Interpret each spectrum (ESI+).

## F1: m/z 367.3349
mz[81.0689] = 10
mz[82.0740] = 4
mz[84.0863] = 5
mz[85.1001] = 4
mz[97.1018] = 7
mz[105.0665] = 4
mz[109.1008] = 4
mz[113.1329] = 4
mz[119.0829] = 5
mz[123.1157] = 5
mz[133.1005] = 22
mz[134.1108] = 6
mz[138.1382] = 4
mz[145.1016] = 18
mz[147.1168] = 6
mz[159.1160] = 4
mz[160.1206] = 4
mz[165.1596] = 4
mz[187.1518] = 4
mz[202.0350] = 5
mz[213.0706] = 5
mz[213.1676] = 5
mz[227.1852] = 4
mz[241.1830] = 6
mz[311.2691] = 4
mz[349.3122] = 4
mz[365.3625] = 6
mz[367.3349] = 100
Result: Best ion formula, uncertain: C27H43+. It comes off at 531 s.

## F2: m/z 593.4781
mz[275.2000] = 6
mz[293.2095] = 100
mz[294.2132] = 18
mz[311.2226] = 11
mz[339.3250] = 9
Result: Best ion formula, uncertain: C36H65O6+. Estimated probability 0.59. It comes off at 521 s.
Fragment ions: 339.3250: C22H43O2+; 293.2095: C18H29O3+; 275.2000: C18H27O2+

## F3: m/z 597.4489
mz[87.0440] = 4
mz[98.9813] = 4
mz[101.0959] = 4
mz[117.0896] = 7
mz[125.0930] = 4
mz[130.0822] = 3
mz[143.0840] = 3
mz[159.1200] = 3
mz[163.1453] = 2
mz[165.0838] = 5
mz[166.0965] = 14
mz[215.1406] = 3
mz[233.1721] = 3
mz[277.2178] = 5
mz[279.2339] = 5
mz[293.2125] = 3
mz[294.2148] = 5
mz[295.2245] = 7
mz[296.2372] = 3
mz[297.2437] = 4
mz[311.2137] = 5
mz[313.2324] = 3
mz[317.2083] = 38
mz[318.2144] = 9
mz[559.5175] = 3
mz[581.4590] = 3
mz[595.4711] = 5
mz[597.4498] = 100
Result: Best ion formula, uncertain: C36H62NaO5+. This ion alone may not settle the call. Estimated probability 0.59. It comes off at 528 s.
Fragment ions: 597.4498: C36H62NaO5+ (precursor); 313.2324: C16H34NaO4+; 233.1721: C12H25O4+; 143.0840: C11H11+; 125.0930: C6H14NaO+; 117.0896: C6H13O2+; 101.0959: C6H13O+; 87.0440: C4H7O2+

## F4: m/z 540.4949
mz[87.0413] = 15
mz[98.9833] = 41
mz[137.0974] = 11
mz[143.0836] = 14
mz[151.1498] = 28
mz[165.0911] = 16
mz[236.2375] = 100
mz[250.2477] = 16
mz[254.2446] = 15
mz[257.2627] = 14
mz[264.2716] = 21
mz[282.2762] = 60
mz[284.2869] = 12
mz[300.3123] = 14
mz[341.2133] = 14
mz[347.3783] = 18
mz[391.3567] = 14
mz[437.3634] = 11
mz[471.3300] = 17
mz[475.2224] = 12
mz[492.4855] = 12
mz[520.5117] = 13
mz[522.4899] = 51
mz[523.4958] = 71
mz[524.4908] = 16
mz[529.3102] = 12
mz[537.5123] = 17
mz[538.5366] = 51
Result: Best ion formula, uncertain: C33H66NO4+. It comes off at 536 s.

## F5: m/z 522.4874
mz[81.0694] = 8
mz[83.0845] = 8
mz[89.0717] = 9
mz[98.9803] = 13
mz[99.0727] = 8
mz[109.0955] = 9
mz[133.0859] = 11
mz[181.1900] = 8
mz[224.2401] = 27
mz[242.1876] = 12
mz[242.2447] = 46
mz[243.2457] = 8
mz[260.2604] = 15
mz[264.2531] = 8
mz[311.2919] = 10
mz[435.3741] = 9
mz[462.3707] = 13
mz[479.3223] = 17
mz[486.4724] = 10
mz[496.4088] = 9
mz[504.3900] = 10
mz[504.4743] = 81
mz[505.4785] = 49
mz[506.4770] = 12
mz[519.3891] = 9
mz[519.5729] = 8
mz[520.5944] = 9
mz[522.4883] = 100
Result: Best ion formula, uncertain: C33H64NO3+. Estimated probability 0.80. It comes off at 530 s.
Fragment ions: 522.4883: C33H64NO3+ (precursor); 504.4743: C33H62NO2+ (H2O lost); 311.2919: C20H39O2+; 242.2447: C15H32NO+; 242.1876: C17H24N+; 83.0845: C6H11+; 81.0694: C6H9+

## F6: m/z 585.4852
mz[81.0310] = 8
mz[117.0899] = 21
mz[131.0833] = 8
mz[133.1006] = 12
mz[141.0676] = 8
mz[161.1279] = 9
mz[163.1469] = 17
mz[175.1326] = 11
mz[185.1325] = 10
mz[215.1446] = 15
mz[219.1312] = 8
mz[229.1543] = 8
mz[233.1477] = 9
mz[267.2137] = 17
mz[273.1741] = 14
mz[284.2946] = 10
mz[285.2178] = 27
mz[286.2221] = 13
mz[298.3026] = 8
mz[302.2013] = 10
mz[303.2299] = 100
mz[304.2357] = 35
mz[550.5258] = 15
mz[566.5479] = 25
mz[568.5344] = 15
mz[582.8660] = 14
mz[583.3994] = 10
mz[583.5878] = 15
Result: Best ion formula, uncertain: C38H65O4+. Estimated probability 0.86. It comes off at 538 s.
Fragment ions: 303.2299: C20H31O2+; 285.2178: C20H29O+; 185.1325: C14H17+; 175.1326: C9H19O3+; 163.1469: C12H19+; 133.1006: C10H13+; 117.0899: C6H13O2+

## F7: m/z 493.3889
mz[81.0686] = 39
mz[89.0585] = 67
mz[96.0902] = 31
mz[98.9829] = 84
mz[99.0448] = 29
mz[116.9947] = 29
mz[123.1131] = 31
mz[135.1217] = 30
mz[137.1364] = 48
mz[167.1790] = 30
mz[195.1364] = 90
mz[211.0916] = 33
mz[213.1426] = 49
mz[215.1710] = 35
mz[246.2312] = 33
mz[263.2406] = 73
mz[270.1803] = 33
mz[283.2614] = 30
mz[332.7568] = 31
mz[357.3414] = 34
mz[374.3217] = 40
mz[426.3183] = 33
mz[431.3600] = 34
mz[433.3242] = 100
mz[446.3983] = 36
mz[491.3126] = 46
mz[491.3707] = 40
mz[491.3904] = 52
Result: Best ion formula, uncertain: C30H53O5+. It comes off at 500 s.

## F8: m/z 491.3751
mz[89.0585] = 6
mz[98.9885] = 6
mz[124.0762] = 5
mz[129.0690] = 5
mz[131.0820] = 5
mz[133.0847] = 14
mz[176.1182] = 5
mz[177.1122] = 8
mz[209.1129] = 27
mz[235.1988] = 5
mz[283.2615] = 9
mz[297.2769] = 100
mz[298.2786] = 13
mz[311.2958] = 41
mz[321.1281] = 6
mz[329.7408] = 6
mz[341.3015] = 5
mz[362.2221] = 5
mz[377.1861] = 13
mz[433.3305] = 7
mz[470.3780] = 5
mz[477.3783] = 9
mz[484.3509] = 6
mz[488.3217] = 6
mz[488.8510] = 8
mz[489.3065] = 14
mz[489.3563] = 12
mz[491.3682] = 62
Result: Fragments with one fitting formula: 129.0690 C10H9+, 124.0762 C7H10NO+, 89.0585 C4H9O2+. It comes off at 474 s.

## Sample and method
Source: Homo sapiens
MS platform: maXis
Study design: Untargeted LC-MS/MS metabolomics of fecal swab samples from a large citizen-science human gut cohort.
Material: feces
Clinical group: unhealthy (not otherwise specified)
Extract: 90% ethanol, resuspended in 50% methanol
Title: AmericanGut3K dataset
